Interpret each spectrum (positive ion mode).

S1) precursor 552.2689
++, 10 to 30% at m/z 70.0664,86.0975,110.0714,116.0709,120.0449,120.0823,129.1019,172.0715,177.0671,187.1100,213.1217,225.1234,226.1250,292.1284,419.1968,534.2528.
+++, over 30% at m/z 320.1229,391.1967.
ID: Low-mass fragments fit 172.0715 C6H10N3O3+, 116.0709 C5H10NO2+, 110.0714 C5H8N3+. tR 211 s.

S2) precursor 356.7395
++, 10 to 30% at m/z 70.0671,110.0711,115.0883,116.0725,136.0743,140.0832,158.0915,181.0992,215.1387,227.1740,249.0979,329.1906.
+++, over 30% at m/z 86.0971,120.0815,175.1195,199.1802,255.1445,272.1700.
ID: Low-mass fragments fit 120.0815 C8H10N+, 110.0711 C5H8N3+, 86.0971 C5H12N+. tR 212 s.

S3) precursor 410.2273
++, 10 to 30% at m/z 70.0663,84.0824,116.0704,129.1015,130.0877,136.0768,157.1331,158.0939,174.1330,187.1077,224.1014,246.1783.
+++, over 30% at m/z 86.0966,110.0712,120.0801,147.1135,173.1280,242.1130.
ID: Low-mass fragments fit 147.1135 C6H15N2O2+, 116.0704 C5H10NO2+, 110.0712 C5H8N3+, 86.0966 C5H12N+. tR 213 s.

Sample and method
Source: Acinonyx jubatus
Instrument: maXis
Treatment: diet change to new meat diet
Time: DAY 14
Health: healthy
Method: C18 positive ESI maXis
Material: feces
Study: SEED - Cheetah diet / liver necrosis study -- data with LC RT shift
